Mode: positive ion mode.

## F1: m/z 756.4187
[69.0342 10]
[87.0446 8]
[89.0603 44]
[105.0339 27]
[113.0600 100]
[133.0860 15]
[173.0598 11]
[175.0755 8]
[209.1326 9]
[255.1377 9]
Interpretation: Low-mass fragments fit 113.0600 C6H9O2+, 89.0603 C4H9O2+, 87.0446 C4H7O2+, 69.0342 C4H5O+. Formula: undetermined. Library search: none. RT = 17.8 min

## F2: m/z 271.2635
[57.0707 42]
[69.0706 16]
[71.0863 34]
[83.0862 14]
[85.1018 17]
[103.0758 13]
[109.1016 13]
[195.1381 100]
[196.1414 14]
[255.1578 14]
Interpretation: Low-mass fragments fit 103.0758 C5H11O2+, 85.1018 C6H13+, 83.0862 C6H11+, 71.0863 C5H11+, 69.0706 C5H9+. Formula: undetermined. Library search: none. RT = 17.9 min

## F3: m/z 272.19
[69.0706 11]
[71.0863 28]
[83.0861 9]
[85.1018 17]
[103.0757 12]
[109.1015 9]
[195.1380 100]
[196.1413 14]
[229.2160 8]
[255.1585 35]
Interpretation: Low-mass fragments fit 109.1015 C8H13+, 85.1018 C6H13+, 83.0861 C6H11+, 71.0863 C5H11+, 69.0706 C5H9+. Formula: undetermined. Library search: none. RT = 17.9 min

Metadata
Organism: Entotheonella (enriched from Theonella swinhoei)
Mass spectrometer: Q Exactive
Study: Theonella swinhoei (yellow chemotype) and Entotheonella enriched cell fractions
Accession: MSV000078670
